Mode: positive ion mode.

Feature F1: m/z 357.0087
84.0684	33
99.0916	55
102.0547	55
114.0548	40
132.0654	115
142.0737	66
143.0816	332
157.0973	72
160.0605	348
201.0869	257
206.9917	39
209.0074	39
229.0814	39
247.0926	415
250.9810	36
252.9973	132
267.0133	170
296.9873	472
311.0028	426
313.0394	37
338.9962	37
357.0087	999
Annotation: Mass differences fit CH2O2 to 311.0028, C2H4O2 to 296.9873. Low-mass fragments fit 143.0816 C6H11N2O2+, 132.0654 C5H10NO3+, 114.0548 C5H8NO2+, 102.0547 C4H8NO2+, 99.0916 C5H11N2+. Retention time: 23 s.

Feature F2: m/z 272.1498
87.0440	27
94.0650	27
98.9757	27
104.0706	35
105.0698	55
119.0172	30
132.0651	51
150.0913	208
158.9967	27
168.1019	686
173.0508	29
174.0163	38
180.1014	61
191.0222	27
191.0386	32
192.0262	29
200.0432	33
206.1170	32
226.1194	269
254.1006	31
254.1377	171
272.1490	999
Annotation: Ion C13H22NO5+, likely [M+H]+ of C13H21NO5; structure open. Retention time: 29 s.
Peaks: 272.1490 C13H22NO5+ precursor | 254.1377 C13H20NO4+ (H2O lost) | 226.1194 C12H18O4+• | 206.1170 C12H16NO2+ (CH6O3 lost) | 180.1014 C10H14NO2+ (C3H8O3 lost) | 168.1019 C9H14NO2+ (C4H8O3 lost) | 150.0913 C9H12NO+ (C4H10O4 lost) | 132.0651 C5H10NO3+ (C8H12O2 lost) | 105.0698 C8H9+ (C5H13NO5 lost) | 104.0706 C4H10NO2+ (C9H12O3 lost) | 87.0440 C4H7O2+ (C9H15NO3 lost)
Candidates for C13H21NO5 [M+H]+, with the chance of each: CC1(C)CC(=O)C(C=NC(CO)(CO)CO)=C(O)C1 0.40 | not listed 0.60

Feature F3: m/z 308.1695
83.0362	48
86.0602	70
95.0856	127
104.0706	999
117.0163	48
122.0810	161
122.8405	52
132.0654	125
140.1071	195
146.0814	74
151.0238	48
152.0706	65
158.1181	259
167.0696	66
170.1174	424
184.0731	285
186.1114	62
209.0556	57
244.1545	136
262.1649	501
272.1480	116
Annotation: Ion C13H26NO7+, likely [M+H]+ of C13H25NO7; structure open. Retention time: 30 s.
Peaks: 262.1649 C12H24NO5+ (CH2O2 lost) | 244.1545 C12H22NO4+ (CH2O2 + H2O lost) | 186.1114 C9H16NO3+ (C4H10O4 lost) | 170.1174 C9H16NO2+ (C4H10O5 lost) | 167.0696 C9H11O3+ (C4H15NO4 lost) | 158.1181 C8H16NO2+ (C5H10O5 lost) | 152.0706 C8H10NO2+ (C5H16O5 lost) | 151.0238 C4H7O6+ (C9H19NO lost) | 146.0814 C6H12NO3+ (C7H14O4 lost) | 140.1071 C8H14NO+ (C5H12O6 lost) | 132.0654 C5H10NO3+ (C8H16O4 lost) | 122.0810 C4H12NO3+ (C9H14O4 lost) | 104.0706 C4H10NO2+ | 95.0856 C7H11+ | 86.0602 C4H8NO+
Candidates for C13H25NO7 [M+H]+, with the chance of each: O=C(O)CCCCCCC(NCC(O)C(O)CO)C(=O)O (in silico) 0.22 | not listed 0.78

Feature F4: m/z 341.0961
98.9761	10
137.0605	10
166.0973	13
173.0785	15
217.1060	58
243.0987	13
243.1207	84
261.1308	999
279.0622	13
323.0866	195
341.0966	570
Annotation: Tentative composition C10H23NaO9P+. Retention time: 30 s.
Peaks: 341.0966 C10H23NaO9P+ precursor | 323.0866 C10H21NaO8P+ (H2O lost) | 261.1308 C10H22NaO6+ (HPO3 lost) | 243.1207 C10H20NaO5+ (H3PO4 lost)
Candidates for C10H23O9P [M+Na]+, with the chance of each: O=P(O)(O)OCCOCCOCCOCCOCCO (in silico) 0.10 | not listed 0.90

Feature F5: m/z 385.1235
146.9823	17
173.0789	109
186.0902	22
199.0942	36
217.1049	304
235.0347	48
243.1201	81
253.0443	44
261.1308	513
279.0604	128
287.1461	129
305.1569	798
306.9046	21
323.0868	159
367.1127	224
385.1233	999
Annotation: [M+Na]+ of C12H27O10P; best candidate, uncertain: hexaethylene glycol monophosphate, O=P(O)(O)OCCOCCOCCOCCOCCOCCO. Retention time: 32 s.
Peaks: 385.1233 C12H27NaO10P+ precursor | 367.1127 C12H25NaO9P+ (H2O lost) | 323.0868 C10H21NaO8P+ (C2H6O2 lost) | 305.1569 C12H26NaO7+ (HPO3 lost) | 287.1461 C12H24NaO6+ (H3PO4 lost) | 279.0604 C8H17NaO7P+ (C4H10O3 lost) | 261.1308 C10H22NaO6+ (C2H5O4P lost) | 253.0443 C6H15NaO7P+ (C6H12O3 lost) | 243.1201 C10H20NaO5+ (C2H7O5P lost) | 235.0347 C6H13NaO6P+ (C6H14O4 lost) | 217.1049 C8H18NaO5+ (C4H9O5P lost) | 199.0942 C8H16NaO4+ (C4H11O6P lost) | 173.0789 C6H14NaO4+
Candidates for C12H27O10P [M+Na]+, with the chance of each: hexaethylene glycol monophosphate, O=P(O)(O)OCCOCCOCCOCCOCCOCCO 0.61 | not listed 0.39

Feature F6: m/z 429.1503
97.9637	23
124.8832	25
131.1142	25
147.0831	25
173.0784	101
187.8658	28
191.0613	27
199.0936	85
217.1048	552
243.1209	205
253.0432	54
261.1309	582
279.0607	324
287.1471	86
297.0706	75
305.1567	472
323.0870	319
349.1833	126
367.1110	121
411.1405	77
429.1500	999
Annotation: Tentative composition C14H31NaO11P+. Retention time: 42 s.
Peaks: 429.1500 C14H31NaO11P+ precursor | 411.1405 C14H29NaO10P+ (H2O lost) | 349.1833 C14H30NaO8+ (HPO3 lost) | 323.0870 C10H21NaO8P+ (C4H10O3 lost) | 305.1567 C12H26NaO7+ (C2H5O4P lost) | 297.0706 C8H19NaO8P+ (C6H12O3 lost) | 287.1471 C12H24NaO6+ (C2H7O5P lost) | 279.0607 C8H17NaO7P+ (C6H14O4 lost) | 261.1309 C10H22NaO6+ (C4H9O5P lost) | 243.1209 C10H20NaO5+ (C4H11O6P lost) | 217.1048 C8H18NaO5+ | 199.0936 C8H16NaO4+ | 173.0784 C6H14NaO4+
Candidates for C14H31O11P [M+Na]+, with the chance of each: O=P(O)(O)OCCOCCOCCOCCOCCOCCOCCO (in silico) 0.11 | O=P(O)(OCCO)OCCOCCOCCOCCOCCOCCO (in silico) 0.05 | not listed 0.84

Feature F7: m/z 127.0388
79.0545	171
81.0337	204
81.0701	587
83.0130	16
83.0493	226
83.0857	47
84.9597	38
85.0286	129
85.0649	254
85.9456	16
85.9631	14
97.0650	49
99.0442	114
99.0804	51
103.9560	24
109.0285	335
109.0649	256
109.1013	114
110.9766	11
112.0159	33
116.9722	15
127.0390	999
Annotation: The ion is C6H7O3+. Retention time: 94 s.

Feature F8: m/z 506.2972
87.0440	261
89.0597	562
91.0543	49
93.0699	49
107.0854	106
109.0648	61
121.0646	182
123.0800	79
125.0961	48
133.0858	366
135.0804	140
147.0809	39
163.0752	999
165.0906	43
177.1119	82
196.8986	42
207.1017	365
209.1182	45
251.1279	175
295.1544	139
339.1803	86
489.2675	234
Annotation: Tentatively CC(=O)c1ccc(OCCOCCOCCOCCOCCOCCOCCOCCO)cc1 or a related isomer (C24H40O10, [M+NH4]+). Retention time: 217 s.
Peaks: 489.2675 C24H41O10+ (NH3 lost) | 251.1279 C14H19O4+ | 207.1017 C12H15O3+ | 177.1119 C8H17O4+ | 165.0906 C10H13O2+ | 163.0752 C10H11O2+ | 133.0858 C6H13O3+ | 123.0800 C8H11O+ | 121.0646 C8H9O+ | 109.0648 C7H9O+ | 107.0854 C8H11+ | 93.0699 C7H9+ | 91.0543 C7H7+ | 89.0597 C4H9O2+ | 87.0440 C4H7O2+
Candidates for C24H40O10 [M+NH4]+, with the chance of each: CC(=O)c1ccc(OCCOCCOCCOCCOCCOCCOCCOCCO)cc1 0.31 | not listed 0.69

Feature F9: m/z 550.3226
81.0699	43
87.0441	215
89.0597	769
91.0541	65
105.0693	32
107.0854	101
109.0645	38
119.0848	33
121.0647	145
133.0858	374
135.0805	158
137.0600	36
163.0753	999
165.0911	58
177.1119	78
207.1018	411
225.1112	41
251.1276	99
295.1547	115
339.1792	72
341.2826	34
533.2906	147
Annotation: Formula candidates: C26H48NO11+, score 0.82. If right, neutral C26H44O11, [M+NH4]+. Under C26H48NO11+: main product ions: 295.1547 C16H23O5+, 251.1276 C14H19O4+, 225.1112 C12H17O4+, 207.1018 C12H15O3+, 177.1119 C8H17O4+, 165.0911 C10H13O2+, 163.0753 C10H11O2+, 133.0858 C6H13O3+, 121.0647 C8H9O+, 107.0854 C8H11+, 91.0541 C7H7+, 89.0597 C4H9O2+, 87.0441 C4H7O2+, 81.0699 C6H9+. Retention time: 221 s.

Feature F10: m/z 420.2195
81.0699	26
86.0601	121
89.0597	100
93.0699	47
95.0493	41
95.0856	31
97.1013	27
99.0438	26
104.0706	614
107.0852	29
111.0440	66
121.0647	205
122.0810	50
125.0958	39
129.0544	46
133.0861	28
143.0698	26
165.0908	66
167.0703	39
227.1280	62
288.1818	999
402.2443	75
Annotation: Low-mass fragments fit 122.0810 C4H12NO3+, 121.0647 C8H9O+, 111.0440 C6H7O2+, 104.0706 C4H10NO2+, 89.0597 C4H9O2+, 86.0601 C4H8NO+. Retention time: 227 s.

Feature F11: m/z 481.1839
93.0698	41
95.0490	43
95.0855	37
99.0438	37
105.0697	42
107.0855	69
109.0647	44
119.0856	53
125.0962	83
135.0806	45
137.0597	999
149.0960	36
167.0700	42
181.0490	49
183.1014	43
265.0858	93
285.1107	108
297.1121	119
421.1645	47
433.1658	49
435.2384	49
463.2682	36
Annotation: Ion C27H29O8+, likely [M+H]+ of C27H28O8; structure open. Retention time: 233 s.
Peaks: 433.1658 C26H25O6+ (CH4O2 lost) | 421.1645 C25H25O6+ (C2H4O2 lost) | 297.1121 C18H17O4+ (C9H12O4 lost) | 265.0858 C17H13O3+ | 183.1014 C10H15O3+ | 181.0490 C9H9O4+ | 167.0700 C9H11O3+ | 137.0597 C8H9O2+ | 119.0856 C9H11+ | 109.0647 C7H9O+ | 107.0855 C8H11+ | 105.0697 C8H9+ | 95.0490 C6H7O+ | 93.0698 C7H9+

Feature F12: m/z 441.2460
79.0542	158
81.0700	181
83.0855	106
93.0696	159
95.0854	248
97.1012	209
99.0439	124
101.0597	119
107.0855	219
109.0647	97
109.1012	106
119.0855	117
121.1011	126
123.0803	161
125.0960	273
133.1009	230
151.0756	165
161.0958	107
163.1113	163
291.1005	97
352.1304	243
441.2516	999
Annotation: Low-mass fragments fit 151.0756 C9H11O2+, 133.1009 C10H13+, 123.0803 C8H11O+, 121.1011 C9H13+, 119.0855 C9H11+, 109.1012 C8H13+, 109.0647 C7H9O+, 107.0855 C8H11+, 101.0597 C5H9O2+, 99.0439 C5H7O2+, 97.1012 C7H13+, 95.0854 C7H11+, 93.0696 C7H9+, 83.0855 C6H11+, 81.0700 C6H9+, 79.0542 C6H7+. Retention time: 266 s.

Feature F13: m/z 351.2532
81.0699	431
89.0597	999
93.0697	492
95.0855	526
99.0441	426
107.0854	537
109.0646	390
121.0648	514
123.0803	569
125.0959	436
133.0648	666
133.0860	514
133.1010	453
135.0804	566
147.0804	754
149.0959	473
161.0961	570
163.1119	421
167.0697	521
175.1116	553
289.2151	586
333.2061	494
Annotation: Ion C21H35O4+, likely [M+H]+ of C21H34O4; structure open. Retention time: 283 s.
Peaks: 289.2151 C19H29O2+ (C2H6O2 lost) | 175.1116 C12H15O+ (C9H20O3 lost) | 167.0697 C9H11O3+ (C12H24O lost) | 163.1119 C11H15O+ (C10H20O3 lost) | 161.0961 C11H13O+ (C10H22O3 lost) | 147.0804 C10H11O+ | 133.1010 C10H13+ | 133.0648 C9H9O+ | 123.0803 C8H11O+ | 121.0648 C8H9O+ | 109.0646 C7H9O+ | 107.0854 C8H11+ | 99.0441 C5H7O2+ | 95.0855 C7H11+ | 93.0697 C7H9+ | 81.0699 C6H9+

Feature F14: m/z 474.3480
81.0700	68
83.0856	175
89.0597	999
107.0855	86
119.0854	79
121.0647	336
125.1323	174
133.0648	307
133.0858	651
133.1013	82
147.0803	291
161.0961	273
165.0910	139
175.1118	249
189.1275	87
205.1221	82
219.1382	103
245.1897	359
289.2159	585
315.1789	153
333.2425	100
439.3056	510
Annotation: Low-mass fragments fit 133.1013 C10H13+, 133.0858 C6H13O3+, 125.1323 C9H17+, 121.0647 C8H9O+, 119.0854 C9H11+, 107.0855 C8H11+, 89.0597 C4H9O2+, 83.0856 C6H11+, 81.0700 C6H9+. Retention time: 286 s.

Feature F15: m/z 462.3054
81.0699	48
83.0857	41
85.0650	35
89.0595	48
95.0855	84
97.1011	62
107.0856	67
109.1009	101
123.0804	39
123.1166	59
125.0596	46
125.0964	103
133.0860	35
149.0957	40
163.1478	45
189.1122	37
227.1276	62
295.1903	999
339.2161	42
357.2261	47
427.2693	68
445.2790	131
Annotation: Tentative composition C23H44NO8+. This spectrum alone may not be enough to confirm it. Some main peaks are unassigned, so the spectrum may be mixed. Retention time: 303 s.

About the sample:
Study organism: Homo sapiens
MS platform: Q Exactive
Setting: house
Extract: ethanol
Material: surface swab
Data set: Homechem LCMS data
Repository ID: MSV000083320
